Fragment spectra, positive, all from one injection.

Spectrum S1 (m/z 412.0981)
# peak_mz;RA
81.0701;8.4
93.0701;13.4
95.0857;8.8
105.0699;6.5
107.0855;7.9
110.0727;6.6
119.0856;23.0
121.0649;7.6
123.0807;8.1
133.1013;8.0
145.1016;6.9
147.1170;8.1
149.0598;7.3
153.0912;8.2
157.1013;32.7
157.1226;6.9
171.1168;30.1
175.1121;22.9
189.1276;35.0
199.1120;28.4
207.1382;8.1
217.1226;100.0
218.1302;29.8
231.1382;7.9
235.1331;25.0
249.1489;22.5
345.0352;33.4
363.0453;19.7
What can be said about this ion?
Small ions: 171.1168 C13H15+, 157.1226 C9H17O2+, 157.1013 C12H13+, 147.1170 C11H15+, 145.1016 C11H13+, 133.1013 C10H13+, 123.0807 C8H11O+, 121.0649 C8H9O+, 119.0856 C9H11+, 107.0855 C8H11+, 105.0699 C8H9+, 95.0857 C7H11+, 93.0701 C7H9+, 81.0701 C6H9+. Retention time: 607 s.

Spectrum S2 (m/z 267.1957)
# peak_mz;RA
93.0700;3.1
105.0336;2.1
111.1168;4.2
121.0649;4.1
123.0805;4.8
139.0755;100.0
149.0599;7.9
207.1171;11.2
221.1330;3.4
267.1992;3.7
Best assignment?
Ion C16H27O3+, likely [M+H]+ of C16H26O3; structure open. Retention time: 612 s.
Annotated peaks: 111.1168: C8H15+ | 121.0649: C8H9O+ | 123.0805: C8H11O+ | 139.0755: C8H11O2+

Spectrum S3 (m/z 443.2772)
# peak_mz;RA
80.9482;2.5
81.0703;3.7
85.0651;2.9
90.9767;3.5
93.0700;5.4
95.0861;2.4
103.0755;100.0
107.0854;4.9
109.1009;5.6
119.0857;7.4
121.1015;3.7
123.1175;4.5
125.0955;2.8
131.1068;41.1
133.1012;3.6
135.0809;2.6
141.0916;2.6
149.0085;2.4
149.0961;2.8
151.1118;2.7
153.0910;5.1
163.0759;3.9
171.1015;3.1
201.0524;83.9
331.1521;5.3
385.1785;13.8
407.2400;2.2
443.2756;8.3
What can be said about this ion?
Tentative composition C20H44O8P+. Retention time: 614 s.
Annotated peaks: 93.0700: C7H9+ | 103.0755: C5H11O2+ | 107.0854: C8H11+ | 109.1009: C8H13+ | 119.0857: C9H11+ | 123.1175: C9H15+ | 131.1068: C7H15O2+ | 153.0910: C9H13O2+ | 201.0524: C5H14O6P+ | 331.1521: C12H28O8P+ | 443.2756: C20H44O8P+ precursor

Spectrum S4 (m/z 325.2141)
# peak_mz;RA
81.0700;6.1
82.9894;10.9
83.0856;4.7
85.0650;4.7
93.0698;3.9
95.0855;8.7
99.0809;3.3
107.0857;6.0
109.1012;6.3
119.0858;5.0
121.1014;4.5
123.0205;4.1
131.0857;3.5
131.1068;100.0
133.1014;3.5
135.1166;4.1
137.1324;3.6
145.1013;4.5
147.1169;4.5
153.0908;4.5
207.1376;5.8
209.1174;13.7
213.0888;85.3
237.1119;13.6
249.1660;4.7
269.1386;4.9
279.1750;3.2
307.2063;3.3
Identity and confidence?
Tentative composition C15H34O5P+. A better scan would help confirm this. Retention time: 613 s.
Annotated peaks: 81.0700: C6H9+ | 82.9894: H4O3P+ | 83.0856: C6H11+ | 85.0650: C5H9O+ | 95.0855: C7H11+ | 107.0857: C8H11+ | 109.1012: C8H13+ | 119.0858: C9H11+ | 121.1014: C9H13+ | 123.0205: C3H8O3P+ | 131.1068: C7H15O2+ | 135.1166: C10H15+ | 145.1013: C11H13+ | 147.1169: C11H15+ | 153.0908: C9H13O2+ | 207.1376: C13H19O2+ | 213.0888: C7H18O5P+

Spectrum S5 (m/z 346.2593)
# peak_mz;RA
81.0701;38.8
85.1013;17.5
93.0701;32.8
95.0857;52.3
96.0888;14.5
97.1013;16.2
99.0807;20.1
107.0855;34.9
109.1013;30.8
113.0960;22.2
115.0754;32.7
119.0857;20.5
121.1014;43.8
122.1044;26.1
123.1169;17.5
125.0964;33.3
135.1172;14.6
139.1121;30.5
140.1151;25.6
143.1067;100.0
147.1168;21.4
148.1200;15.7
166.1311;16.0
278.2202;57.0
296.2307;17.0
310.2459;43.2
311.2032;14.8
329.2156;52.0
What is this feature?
Ion C18H36NO5+, likely [M+NH4]+ of C18H32O5; structure open. A better scan would help confirm this. Retention time: 608 s.
Annotated peaks: 81.0701: C6H9+ | 85.1013: C6H13+ | 93.0701: C7H9+ | 95.0857: C7H11+ | 97.1013: C7H13+ | 99.0807: C6H11O+ | 107.0855: C8H11+ | 109.1013: C8H13+ | 113.0960: C7H13O+ | 115.0754: C6H11O2+ | 119.0857: C9H11+ | 121.1014: C9H13+ | 123.1169: C9H15+ | 125.0964: C8H13O+ | 135.1172: C10H15+ | 139.1121: C9H15O+ | 143.1067: C8H15O2+ | 147.1168: C11H15+

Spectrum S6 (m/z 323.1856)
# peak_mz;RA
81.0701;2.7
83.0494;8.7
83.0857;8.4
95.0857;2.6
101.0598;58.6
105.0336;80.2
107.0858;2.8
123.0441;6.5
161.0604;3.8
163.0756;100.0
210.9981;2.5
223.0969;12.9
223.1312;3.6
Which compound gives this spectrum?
Ion C18H27O5+, likely [M+H]+ of C18H26O5; structure open. Retention time: 612 s.
Annotated peaks: 83.0494: C5H7O+ | 83.0857: C6H11+ | 101.0598: C5H9O2+ | 105.0336: C7H5O+ | 123.0441: C7H7O2+ | 163.0756: C10H11O2+ | 223.0969: C12H15O4+

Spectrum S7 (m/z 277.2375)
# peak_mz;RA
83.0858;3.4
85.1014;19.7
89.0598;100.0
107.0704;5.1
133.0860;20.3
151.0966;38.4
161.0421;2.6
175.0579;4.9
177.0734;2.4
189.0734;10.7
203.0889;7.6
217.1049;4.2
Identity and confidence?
Likely 2-[2-(2-nonoxyethoxy)ethoxy]ethanol, CCCCCCCCCOCCOCCOCCO (C15H32O4, [M+H]+). Retention time: 606 s.
Annotated peaks: 85.1014: C6H13+ | 107.0704: C4H11O3+ | 151.0966: C6H15O4+
Ranked candidates for C15H32O4 [M+H]+: 0.72 2-[2-(2-nonoxyethoxy)ethoxy]ethanol, CCCCCCCCCOCCOCCOCCO | 0.03 2-[2-[2-(2-methyloctoxy)ethoxy]ethoxy]ethanol, CCCCCCC(C)COCCOCCOCCO | 0.25 something else

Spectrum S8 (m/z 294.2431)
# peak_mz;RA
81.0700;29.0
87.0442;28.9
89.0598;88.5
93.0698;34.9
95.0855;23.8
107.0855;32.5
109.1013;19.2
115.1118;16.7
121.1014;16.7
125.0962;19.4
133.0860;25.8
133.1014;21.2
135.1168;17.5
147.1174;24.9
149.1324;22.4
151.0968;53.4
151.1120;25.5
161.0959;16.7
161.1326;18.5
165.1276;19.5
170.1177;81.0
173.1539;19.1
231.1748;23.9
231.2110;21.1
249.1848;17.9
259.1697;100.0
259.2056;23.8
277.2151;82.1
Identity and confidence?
Composition C18H32NO2+; not identified further. Retention time: 611 s.
Annotated peaks: 81.0700: C6H9+ | 87.0442: C4H7O2+ | 93.0698: C7H9+ | 95.0855: C7H11+ | 107.0855: C8H11+ | 109.1013: C8H13+ | 115.1118: C7H15O+ | 121.1014: C9H13+ | 125.0962: C8H13O+ | 133.1014: C10H13+ | 135.1168: C10H15+ | 147.1174: C11H15+ | 149.1324: C11H17+ | 151.1120: C10H15O+ | 161.0959: C11H13O+ | 161.1326: C12H17+ | 165.1276: C11H17O+ | 170.1177: C9H16NO2+ | 173.1539: C10H21O2+ | 231.1748: C16H23O+ | 231.2110: C17H27+ | 249.1848: C16H25O2+ | 259.2056: C18H27O+

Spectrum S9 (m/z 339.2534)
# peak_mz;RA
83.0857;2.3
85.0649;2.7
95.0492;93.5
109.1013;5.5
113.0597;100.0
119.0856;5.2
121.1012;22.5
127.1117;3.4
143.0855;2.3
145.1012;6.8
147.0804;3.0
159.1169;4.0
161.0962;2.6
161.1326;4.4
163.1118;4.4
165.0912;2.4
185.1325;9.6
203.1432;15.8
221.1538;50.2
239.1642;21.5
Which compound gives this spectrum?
Ion C20H35O4+, likely [M+H]+ of C20H34O4; structure open. Retention time: 613 s.
Annotated peaks: 95.0492: C6H7O+ | 109.1013: C8H13+ | 113.0597: C6H9O2+ | 119.0856: C9H11+ | 121.1012: C9H13+ | 145.1012: C11H13+ | 161.1326: C12H17+ | 163.1118: C11H15O+ | 185.1325: C14H17+ | 221.1538: C14H21O2+ | 239.1642: C14H23O3+

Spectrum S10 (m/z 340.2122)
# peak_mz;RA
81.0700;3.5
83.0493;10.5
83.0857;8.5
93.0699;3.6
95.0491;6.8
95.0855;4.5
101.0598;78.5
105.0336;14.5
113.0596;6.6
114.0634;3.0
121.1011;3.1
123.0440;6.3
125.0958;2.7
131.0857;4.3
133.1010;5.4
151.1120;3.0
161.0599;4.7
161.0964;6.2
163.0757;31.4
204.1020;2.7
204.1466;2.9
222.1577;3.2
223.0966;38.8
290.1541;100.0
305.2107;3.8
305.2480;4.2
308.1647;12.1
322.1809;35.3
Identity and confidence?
Ion C18H30NO5+, likely [M+NH4]+ of C18H26O5; structure open. Retention time: 616 s.
Annotated peaks: 83.0493: C5H7O+ | 83.0857: C6H11+ | 95.0491: C6H7O+ | 95.0855: C7H11+ | 101.0598: C5H9O2+ | 105.0336: C7H5O+ | 113.0596: C6H9O2+ | 123.0440: C7H7O2+ | 131.0857: C10H11+ | 133.1010: C10H13+ | 161.0599: C10H9O2+ | 161.0964: C11H13O+ | 163.0757: C10H11O2+ | 223.0966: C12H15O4+

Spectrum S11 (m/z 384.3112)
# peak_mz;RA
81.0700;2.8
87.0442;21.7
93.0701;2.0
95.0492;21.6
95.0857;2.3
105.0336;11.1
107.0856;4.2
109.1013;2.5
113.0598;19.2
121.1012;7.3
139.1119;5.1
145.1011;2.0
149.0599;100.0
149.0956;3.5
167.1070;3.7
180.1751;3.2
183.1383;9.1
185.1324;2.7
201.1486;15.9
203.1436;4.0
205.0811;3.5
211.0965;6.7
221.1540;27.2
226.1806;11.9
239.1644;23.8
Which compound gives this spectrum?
Tentative composition C22H42NO4+. This spectrum alone may not be enough to confirm it. Retention time: 614 s.
Annotated peaks: 87.0442: C4H7O2+ | 95.0492: C6H7O+ | 105.0336: C7H5O+ | 107.0856: C8H11+ | 113.0598: C6H9O2+ | 121.1012: C9H13+ | 139.1119: C9H15O+ | 149.0599: C9H9O2+ | 183.1383: C11H19O2+ | 201.1486: C11H21O3+ | 203.1436: C14H19O+ | 211.0965: C11H15O4+ | 226.1806: C13H24NO2+ | 239.1644: C14H23O3+

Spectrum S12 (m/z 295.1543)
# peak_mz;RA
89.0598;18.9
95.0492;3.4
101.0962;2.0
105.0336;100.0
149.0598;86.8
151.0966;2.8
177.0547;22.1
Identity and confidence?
[M+H]+ of C16H22O5; a weak lead is 2-(2-butoxyethoxy)ethyl 2-oxo-2-phenylacetate, CCCCOCCOCCOC(=O)C(=O)c1ccccc1 or something close to it. Retention time: 605 s.
Annotated peaks: 89.0598: C4H9O2+ | 105.0336: C7H5O+ | 149.0598: C9H9O2+ | 177.0547: C10H9O3+
Ranked candidates for C16H22O5 [M+H]+: 0.35 2-(2-butoxyethoxy)ethyl 2-oxo-2-phenylacetate, CCCCOCCOCCOC(=O)C(=O)c1ccccc1 | 0.65 something else

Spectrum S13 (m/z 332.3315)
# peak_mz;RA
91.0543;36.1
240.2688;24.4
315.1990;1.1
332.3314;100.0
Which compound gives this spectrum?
[M]+ of C23H42N; a weak lead is Benzyl-dimethyl-tetradecylammonium, CCCCCCCCCCCCCC[N+](C)(C)Cc1ccccc1 or something close to it. Retention time: 610 s.
Annotated peaks: 91.0543: C7H7+ | 240.2688: C16H34N+ | 332.3314: C23H42N+ precursor
Ranked candidates for C23H42N [M]+: 0.32 Benzyl-dimethyl-tetradecylammonium, CCCCCCCCCCCCCC[N+](C)(C)Cc1ccccc1 | 0.68 something else

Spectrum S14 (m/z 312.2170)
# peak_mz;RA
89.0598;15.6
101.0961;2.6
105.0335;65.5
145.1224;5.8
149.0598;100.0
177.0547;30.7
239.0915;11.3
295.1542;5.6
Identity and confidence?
Tentative composition C17H30NO4+. Retention time: 605 s.
Annotated peaks: 105.0335: C7H5O+ | 145.1224: C8H17O2+ | 149.0598: C9H9O2+

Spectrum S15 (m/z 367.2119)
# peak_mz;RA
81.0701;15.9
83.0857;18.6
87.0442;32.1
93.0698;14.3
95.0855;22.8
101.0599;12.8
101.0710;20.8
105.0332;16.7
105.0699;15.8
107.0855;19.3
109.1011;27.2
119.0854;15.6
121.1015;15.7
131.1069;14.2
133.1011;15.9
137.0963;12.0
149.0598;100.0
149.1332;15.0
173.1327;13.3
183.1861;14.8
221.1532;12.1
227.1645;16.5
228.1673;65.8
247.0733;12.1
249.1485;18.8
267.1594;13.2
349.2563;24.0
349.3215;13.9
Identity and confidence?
Tentative composition C20H31O6+. Retention time: 615 s.
Annotated peaks: 81.0701: C6H9+ | 83.0857: C6H11+ | 87.0442: C4H7O2+ | 93.0698: C7H9+ | 95.0855: C7H11+ | 101.0599: C5H9O2+ | 105.0332: C7H5O+ | 105.0699: C8H9+ | 107.0855: C8H11+ | 109.1011: C8H13+ | 119.0854: C9H11+ | 121.1015: C9H13+ | 131.1069: C7H15O2+ | 133.1011: C10H13+ | 137.0963: C9H13O+ | 149.0598: C9H9O2+ | 149.1332: C11H17+ | 173.1327: C13H17+ | 221.1532: C14H21O2+ | 227.1645: C13H23O3+ | 249.1485: C15H21O3+ | 267.1594: C15H23O4+
Ranked candidates for C20H30O6 [M+H]+: 0.06 CC1CCC2(C)C(CC(O)C(O)C23CO3)C1(C)CCC1=CC(O)OC1=O | 0.04 CC1(CO)C(O)CCC2(C)C(CC=C3C(=O)OCC3O)C3(CCC12)CO3 | 0.90 something else

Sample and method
Source given for the study: environmental samples
Acquired on: Q Exactive
Material: reef water dissolved organic matter
Setting: coral reef
Title: Moorea2021 Diel PearlJam Recharge
